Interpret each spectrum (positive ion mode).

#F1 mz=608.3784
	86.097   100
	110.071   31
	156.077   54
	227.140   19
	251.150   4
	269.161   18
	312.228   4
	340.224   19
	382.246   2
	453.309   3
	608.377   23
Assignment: Likely formula C29H49N7O7 ([M+H]+, ion C29H50N7O7+). Class: Polypeptides. Confidence 0.73. tR 8.5 min.
Peak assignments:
  86.097 C5H12N+
  110.071 C5H8N3+
  156.077 C6H10N3O2+
  227.140 C11H19N2O3+
  312.228 C16H30N3O3+
  608.377 C29H50N7O7+ (precursor)

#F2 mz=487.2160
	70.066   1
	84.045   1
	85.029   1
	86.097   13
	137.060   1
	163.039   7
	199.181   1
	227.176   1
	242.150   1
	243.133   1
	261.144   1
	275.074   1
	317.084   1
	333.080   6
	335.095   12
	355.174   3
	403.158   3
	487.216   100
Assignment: Losses from the precursor: C5H8O4 to 355.174. Small ions: 86.097 C5H12N+, 85.029 C4H5O2+, 84.045 C4H6NO+, 70.066 C4H8N+. No formula scored well. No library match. tR 8.4 min.

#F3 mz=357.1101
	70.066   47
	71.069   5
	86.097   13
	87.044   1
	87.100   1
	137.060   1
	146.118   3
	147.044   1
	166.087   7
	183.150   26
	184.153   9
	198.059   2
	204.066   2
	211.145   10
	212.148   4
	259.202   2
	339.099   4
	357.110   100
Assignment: Likely formula C13H22N2O6S ([M+Na]+, ion C13H22N2NaO6S+). Class: Carboxylic acids and derivatives. This ion alone may not settle the call. Confidence 0.79. tR 8.4 min.
Peak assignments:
  70.066 C4H8N+
  86.097 C5H12N+
  146.118 C7H16NO2+
  166.087 C9H12NO2+
  183.150 C10H19N2O+
  198.059 C9H12NO2S+
  204.066 C11H10NO3+
  211.145 C11H19N2O2+
  339.099 C13H20N2NaO5S+
  357.110 C13H22N2NaO6S+ (precursor)

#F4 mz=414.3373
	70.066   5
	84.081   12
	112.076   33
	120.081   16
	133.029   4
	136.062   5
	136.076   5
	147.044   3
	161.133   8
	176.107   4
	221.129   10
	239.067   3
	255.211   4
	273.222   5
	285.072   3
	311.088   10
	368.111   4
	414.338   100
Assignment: Small ions: 161.133 C12H17+, 120.081 C8H10N+, 112.076 C6H10NO+, 84.081 C5H10N+, 70.066 C4H8N+. Formula candidates: C27H44NO2+ (68% of fragment height). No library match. tR 8.3 min.

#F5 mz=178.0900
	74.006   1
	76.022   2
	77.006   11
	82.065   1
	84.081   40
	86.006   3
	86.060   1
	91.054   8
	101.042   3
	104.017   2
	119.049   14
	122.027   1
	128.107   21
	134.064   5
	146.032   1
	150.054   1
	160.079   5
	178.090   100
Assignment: Best ion formula, uncertain: C7H16NO2S+. Confidence 0.64. tR 8.4 min.
Peak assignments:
  77.006 C2H5OS+
  84.081 C5H10N+
  86.006 C3H4NS+
  91.054 C7H7+
  101.042 C5H9S+
  104.017 C3H6NOS+
  128.107 C7H14NO+
  134.064 C5H12NOS+
  160.079 C7H14NOS+
  178.090 C7H16NO2S+ (precursor)

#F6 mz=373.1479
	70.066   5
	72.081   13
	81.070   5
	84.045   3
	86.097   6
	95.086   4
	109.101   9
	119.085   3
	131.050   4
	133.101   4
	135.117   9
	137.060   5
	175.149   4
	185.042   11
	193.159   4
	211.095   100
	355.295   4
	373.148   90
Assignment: Best ion formula, uncertain: C15H26NaO9+. This scan alone may not settle the call. Confidence 0.74. tR 8.5 min.
Peak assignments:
  81.070 C6H9+
  109.101 C8H13+
  135.117 C10H15+
  137.060 C8H9O2+
  185.042 C6H10NaO5+
  193.159 C13H21O+
  211.095 C9H16NaO4+
  373.148 C15H26NaO9+ (precursor)

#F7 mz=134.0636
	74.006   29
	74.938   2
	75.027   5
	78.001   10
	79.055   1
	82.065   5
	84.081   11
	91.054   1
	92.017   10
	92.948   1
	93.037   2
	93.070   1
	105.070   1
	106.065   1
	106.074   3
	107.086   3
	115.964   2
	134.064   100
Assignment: Likely formula C5H11NOS ([M+H]+, ion C5H12NOS+). Confidence 0.78. tR 8.4 min.
Peak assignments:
  74.006 C2H4NS+
  75.027 C3H7S+
  78.001 CH4NOS+
  82.065 C5H8N+
  84.081 C5H10N+
  92.017 C2H6NOS+
  93.037 C3H9OS+
  134.064 C5H12NOS+ (precursor)
Candidates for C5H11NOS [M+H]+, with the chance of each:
  0.18 CC(C)CC(=N)SO (in silico)
  0.82 other

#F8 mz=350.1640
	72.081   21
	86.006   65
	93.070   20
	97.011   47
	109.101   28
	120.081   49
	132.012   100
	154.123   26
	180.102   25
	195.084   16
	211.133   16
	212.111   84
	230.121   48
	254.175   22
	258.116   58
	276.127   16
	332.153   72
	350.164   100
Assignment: Likely formula C15H27NO6S ([M+H]+, ion C15H28NO6S+). Confidence 0.90. tR 8.3 min.
Peak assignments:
  72.081 C4H10N+
  86.006 C3H4NS+
  93.070 C7H9+
  97.011 C5H5S+
  109.101 C8H13+
  120.081 C8H10N+
  132.012 C4H6NO2S+
  154.123 C9H16NO+
  180.102 C10H14NO2+
  211.133 C12H19O3+
  212.111 C11H18NOS+
  230.121 C11H20NO2S+
  254.175 C14H24NO3+
  258.116 C12H20NO3S+
  276.127 C12H22NO4S+
  332.153 C15H26NO5S+
  350.164 C15H28NO6S+ (precursor)
Candidates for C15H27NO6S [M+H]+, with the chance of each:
  0.21 O=C(CCCCCCCC1NC(C(=O)O)CS1)OCC(O)CO (in silico)
  0.79 other

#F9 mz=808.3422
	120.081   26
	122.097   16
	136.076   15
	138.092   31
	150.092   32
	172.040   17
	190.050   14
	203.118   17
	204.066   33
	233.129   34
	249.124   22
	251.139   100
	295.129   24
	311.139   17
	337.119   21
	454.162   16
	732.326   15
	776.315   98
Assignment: Best ion formula, uncertain: C40H50N5O13+. Confidence 0.74. tR 8.5 min.
Peak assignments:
  120.081 C8H10N+
  122.097 C8H12N+
  136.076 C8H10NO+
  138.092 C8H12NO+
  150.092 C9H12NO+
  172.040 C10H6NO2+
  190.050 C10H8NO3+
  203.118 C12H15N2O+
  204.066 C11H10NO3+
  233.129 C13H17N2O2+
  249.124 C13H17N2O3+
  251.139 C13H19N2O3+
  295.129 C14H19N2O5+
  311.139 C18H19N2O3+
  337.119 C19H17N2O4+
  454.162 C23H24N3O7+
  732.326 C38H46N5O10+
  776.315 C39H46N5O12+

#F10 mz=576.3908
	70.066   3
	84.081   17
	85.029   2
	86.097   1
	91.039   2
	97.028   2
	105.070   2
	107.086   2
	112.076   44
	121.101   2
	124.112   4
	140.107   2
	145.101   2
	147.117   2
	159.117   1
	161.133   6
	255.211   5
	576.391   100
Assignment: Best ion formula, uncertain: C33H54NO7+. Confidence 0.76. tR 8.3 min.
Peak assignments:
  70.066 C4H8N+
  84.081 C5H10N+
  85.029 C4H5O2+
  91.039 C3H7O3+
  107.086 C8H11+
  112.076 C6H10NO+
  124.112 C8H14N+
  140.107 C8H14NO+
  147.117 C11H15+
  161.133 C12H17+
  255.211 C19H27+
  576.391 C33H54NO7+ (precursor)

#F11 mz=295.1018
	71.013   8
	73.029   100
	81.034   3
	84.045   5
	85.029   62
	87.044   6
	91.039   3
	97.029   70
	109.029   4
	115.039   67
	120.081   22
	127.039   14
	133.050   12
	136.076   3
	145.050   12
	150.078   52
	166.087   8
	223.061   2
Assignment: Losses from the precursor: C6H10O5 to 133.050, C6H12O6 to 115.039. Small ions: 150.078 C6H8N5+, 127.039 C6H7O3+, 115.039 C5H7O3+, 97.029 C5H5O2+, 87.044 C4H7O2+, 85.029 C4H5O2+, 73.029 C3H5O2+, 71.013 C3H3O2+. Formula candidates: C11H19O9+ (76% of fragment height). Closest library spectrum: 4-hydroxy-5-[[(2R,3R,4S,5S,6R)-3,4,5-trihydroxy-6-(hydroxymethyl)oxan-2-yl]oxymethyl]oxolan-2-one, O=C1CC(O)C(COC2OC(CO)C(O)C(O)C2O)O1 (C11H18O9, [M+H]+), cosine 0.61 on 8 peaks; too weak to name it. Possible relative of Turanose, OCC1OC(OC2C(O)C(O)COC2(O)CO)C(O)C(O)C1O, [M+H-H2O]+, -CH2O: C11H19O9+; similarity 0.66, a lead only. tR 8.2 min.

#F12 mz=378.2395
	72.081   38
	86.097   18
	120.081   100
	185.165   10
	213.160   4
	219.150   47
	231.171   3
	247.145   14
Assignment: [M+H]+ of C20H31N3O4; a weak lead is Phe-Leu-Val, CC(C)CC(NC(=O)C(N)Cc1ccccc1)C(=O)NC(C(=O)O)C(C)C or something close to it. Class: Polypeptides. Confidence 0.53. tR 8.3 min.
Peak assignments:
  72.081 C4H10N+
  86.097 C5H12N+
  120.081 C8H10N+
  185.165 C10H21N2O+
  219.150 C13H19N2O+
  247.145 C14H19N2O2+

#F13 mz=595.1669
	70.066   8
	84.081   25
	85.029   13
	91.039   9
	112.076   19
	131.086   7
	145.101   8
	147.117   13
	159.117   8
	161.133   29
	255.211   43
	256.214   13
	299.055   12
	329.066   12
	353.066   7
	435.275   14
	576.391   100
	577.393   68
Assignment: Small ions: 161.133 C12H17+, 159.117 C12H15+, 147.117 C11H15+, 145.101 C11H13+, 131.086 C10H11+, 112.076 C6H10NO+, 91.039 C3H7O3+, 85.029 C4H5O2+, 84.081 C5H10N+, 70.066 C4H8N+. No formula scored well. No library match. tR 8.3 min.

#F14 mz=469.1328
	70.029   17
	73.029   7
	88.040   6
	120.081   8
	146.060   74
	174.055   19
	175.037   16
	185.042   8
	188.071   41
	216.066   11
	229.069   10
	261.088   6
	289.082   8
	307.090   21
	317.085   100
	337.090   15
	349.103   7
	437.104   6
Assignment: Losses from the precursor: C5H8O4 to 337.090. Small ions: 120.081 C8H10N+, 88.040 C3H6NO2+, 73.029 C3H5O2+, 70.029 C3H4NO+. No formula scored well. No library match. tR 8.2 min.

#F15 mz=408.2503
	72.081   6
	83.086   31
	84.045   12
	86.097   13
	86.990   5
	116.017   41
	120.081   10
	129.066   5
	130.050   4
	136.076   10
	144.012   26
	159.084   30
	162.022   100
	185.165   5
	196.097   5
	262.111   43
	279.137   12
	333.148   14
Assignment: Likely formula C21H33N3O5 ([M+H]+, ion C21H34N3O5+). Class: Polypeptides. This scan alone may not settle the call. Confidence 0.88. tR 8.2 min.
Peak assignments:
  72.081 C4H10N+
  83.086 C6H11+
  84.045 C4H6NO+
  86.097 C5H12N+
  120.081 C8H10N+
  129.066 C5H9N2O2+
  136.076 C8H10NO+
  185.165 C10H21N2O+
  196.097 C10H14NO3+
  279.137 C19H19O2+

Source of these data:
Study organism: Solanum lycopersicum
Instrument: Q Exactive
Method: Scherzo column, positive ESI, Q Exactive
Extract: methanol-water (1:1)
Dataset: Tomato Endophyte Positive Mode
